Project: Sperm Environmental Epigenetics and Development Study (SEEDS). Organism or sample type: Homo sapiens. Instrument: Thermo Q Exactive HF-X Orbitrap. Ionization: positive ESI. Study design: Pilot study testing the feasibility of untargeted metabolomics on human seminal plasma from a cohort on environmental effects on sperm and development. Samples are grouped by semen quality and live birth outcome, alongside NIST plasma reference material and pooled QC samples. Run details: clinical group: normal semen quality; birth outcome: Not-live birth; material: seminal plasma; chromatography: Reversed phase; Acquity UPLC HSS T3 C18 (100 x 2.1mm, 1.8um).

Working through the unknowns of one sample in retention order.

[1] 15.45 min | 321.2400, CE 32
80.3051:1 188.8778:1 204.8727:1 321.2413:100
Best ion formula, uncertain: C18H34NaO3+. This scan alone may not settle the call.

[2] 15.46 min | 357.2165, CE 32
80.9479:2 100.1129:2 202.8745:5 218.8692:2 220.8851:3 278.9435:2 283.2650:2 290.9629:3 296.9527:4 308.9741:4 321.1147:2 321.2402:100[C18H34NaO3+ loss of HCl] 357.2136:20[C18H35ClNaO3+ (precursor)]
Best ion formula, uncertain: C18H35ClNaO3+. (p = 0.82).
Candidates for C18H35ClO3 [M+Na]+, with the chance of each: CCCCCCC(O)C(Cl)CCCCCCCCCC(=O)O, p=0.06; CCCCCCC(Cl)C(O)CCCCCCCCCC(=O)O, p=0.03; 9-Chloro-10-hydroxyoctadecanoic acid, CCCCCCCCC(O)C(Cl)CCCCCCCC(=O)O, p=0.03; none of these, p=0.88

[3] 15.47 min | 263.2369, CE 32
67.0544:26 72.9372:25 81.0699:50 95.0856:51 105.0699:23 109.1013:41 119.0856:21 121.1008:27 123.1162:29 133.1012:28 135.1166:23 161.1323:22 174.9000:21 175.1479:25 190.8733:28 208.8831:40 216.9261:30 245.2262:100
Neutral losses: H2O to 245.2262. Candidate ion formulas, none certain: C18H31O+ 0.95. Under C18H31O+: peaks explained: 245.2262 C18H29+, 175.1479 C13H19+, 161.1323 C12H17+, 135.1166 C10H15+, 133.1012 C10H13+, 123.1162 C9H15+, 121.1008 C9H13+, 119.0856 C9H11+, 109.1013 C8H13+, 105.0699 C8H9+, 95.0856 C7H11+, 81.0699 C6H9+, 67.0544 C5H7+. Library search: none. The spectrum may be mixed.

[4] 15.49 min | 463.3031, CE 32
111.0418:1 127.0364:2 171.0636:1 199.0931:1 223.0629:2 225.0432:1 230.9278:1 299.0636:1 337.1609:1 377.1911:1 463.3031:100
Likely formula C25H44O6 ([M+Na]+, ion C25H44NaO6+).

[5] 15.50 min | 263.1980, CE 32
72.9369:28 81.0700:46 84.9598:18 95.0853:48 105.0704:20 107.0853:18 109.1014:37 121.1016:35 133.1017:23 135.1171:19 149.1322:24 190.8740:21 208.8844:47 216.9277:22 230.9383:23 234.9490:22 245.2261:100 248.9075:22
Best ion formula, uncertain: C13H23N6+. The call may need more than this one scan. The spectrum may be mixed.

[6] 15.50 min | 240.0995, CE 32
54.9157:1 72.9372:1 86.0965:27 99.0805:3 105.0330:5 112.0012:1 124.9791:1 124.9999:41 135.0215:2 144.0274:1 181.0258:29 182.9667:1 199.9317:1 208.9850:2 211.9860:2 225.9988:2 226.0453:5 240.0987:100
Neutral losses: C3H9N to 181.0258. Small ions: 99.0805 C6H11O+, 86.0965 C5H12N+. No confident formula. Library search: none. The spectrum may be mixed.

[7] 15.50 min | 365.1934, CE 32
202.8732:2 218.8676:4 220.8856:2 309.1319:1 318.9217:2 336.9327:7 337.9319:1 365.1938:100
The ion is C18H30NaO6+. This ion alone may not settle the call. The spectrum may be mixed.

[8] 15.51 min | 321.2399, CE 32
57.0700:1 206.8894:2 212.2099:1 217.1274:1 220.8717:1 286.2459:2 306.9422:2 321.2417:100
Best ion formula, uncertain: C18H34NaO3+. This scan alone may not settle the call.

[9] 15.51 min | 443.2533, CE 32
80.9478:1 100.9327:1 176.9924:15[C3H7NaO5P+] 230.9567:1 325.2382:1 443.2531:100[C21H41NaO6P+ (precursor)]
Best ion formula, uncertain: C21H41NaO6P+. Class: Glycerophospholipids. (p = 0.89)

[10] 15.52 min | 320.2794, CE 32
57.0702:19[C4H9+] 71.0858:24[C5H11+] 81.0703:11[C6H9+] 85.1011:15[C6H13+] 95.0856:22[C7H11+] 97.1019:8[C7H13+] 109.1010:14[C8H13+] 111.1173:7[C8H15+] 123.1172:7[C9H15+] 202.8703:8 203.8747:17 211.2055:49[C14H27O+] 219.8674:17 220.8820:11 221.8837:27 285.2426:100[C17H33O3+ loss of H2O + NH3] 303.2523:6[C17H35O4+ loss of NH3] 305.9419:12
Probably MG 14:0, C17H34O4, as [M+NH4]+. (p = 0.83)

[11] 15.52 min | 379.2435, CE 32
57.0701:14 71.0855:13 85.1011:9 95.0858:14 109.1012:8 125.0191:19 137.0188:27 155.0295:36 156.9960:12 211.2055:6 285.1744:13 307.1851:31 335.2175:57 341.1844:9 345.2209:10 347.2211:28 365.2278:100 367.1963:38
Small ions: 109.1012 C8H13+, 95.0858 C7H11+, 85.1011 C6H13+, 71.0855 C5H11+, 57.0701 C4H9+. No confident formula. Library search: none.

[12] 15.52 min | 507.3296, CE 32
80.9477:1 111.0419:1[C4H8NaO2+] 126.8400:1 127.0366:1[C4H8NaO3+] 155.0686:1[C6H12NaO3+] 171.0629:1[C6H12NaO4+] 208.9274:1 215.0892:1[C8H16NaO5+] 226.9408:1 240.9635:1 243.1237:1[C12H19O5+] 302.8038:1 421.2194:3[C21H34NaO7+ loss of C6H14] 493.1979:1 507.3298:100[C27H48NaO7+ (precursor)]
Likely formula C27H48O7 ([M+Na]+, ion C27H48NaO7+). This scan alone may not settle the call. (p = 0.89).
Candidates for C27H48O7 [M+Na]+, with the chance of each: CCCCCCC(C)(C)c1ccc(OCCOCCOCCOCCOCCOCCO)cc1, p=0.39; none of these, p=0.61

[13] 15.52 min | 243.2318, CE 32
55.0546:4[C4H7+] 57.0702:17[C4H9+] 69.0700:9[C5H9+] 71.0857:9[C5H11+] 81.0694:4[C6H9+] 83.0856:5[C6H11+] 85.1013:5[C6H13+] 95.0854:5[C7H11+] 97.1018:5[C7H13+] 99.0803:4[C6H11O+] 103.0755:18[C5H11O2+] 117.0911:11[C6H13O2+] 131.1070:3[C7H15O2+] 196.9771:5 202.8736:3 210.9837:3 220.8859:6 243.2321:100[C15H31O2+ (precursor)]
Likely formula C15H30O2 ([M+H]+, ion C15H31O2+). (p = 0.95) The spectrum may be mixed.
Candidates for C15H30O2 [M+H]+, with the chance of each: Pentadecanoic acid, CCCCCCCCCCCCCCC(=O)O, p=0.12; Methyl tetradecanoate, CCCCCCCCCCCCCC(=O)OC, p=0.04; none of these, p=0.84

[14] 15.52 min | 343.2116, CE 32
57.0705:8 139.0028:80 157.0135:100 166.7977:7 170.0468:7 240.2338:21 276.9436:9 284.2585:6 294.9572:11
Small ions: 157.0135 C6H5O5+, 57.0705 C4H9+. No confident formula. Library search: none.

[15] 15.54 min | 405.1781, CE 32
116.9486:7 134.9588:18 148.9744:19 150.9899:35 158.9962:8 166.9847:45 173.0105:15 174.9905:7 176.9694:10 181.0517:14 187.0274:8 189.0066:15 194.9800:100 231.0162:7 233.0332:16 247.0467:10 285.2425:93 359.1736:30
Neutral losses: CH2O2 to 359.1736. No confident formula. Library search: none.
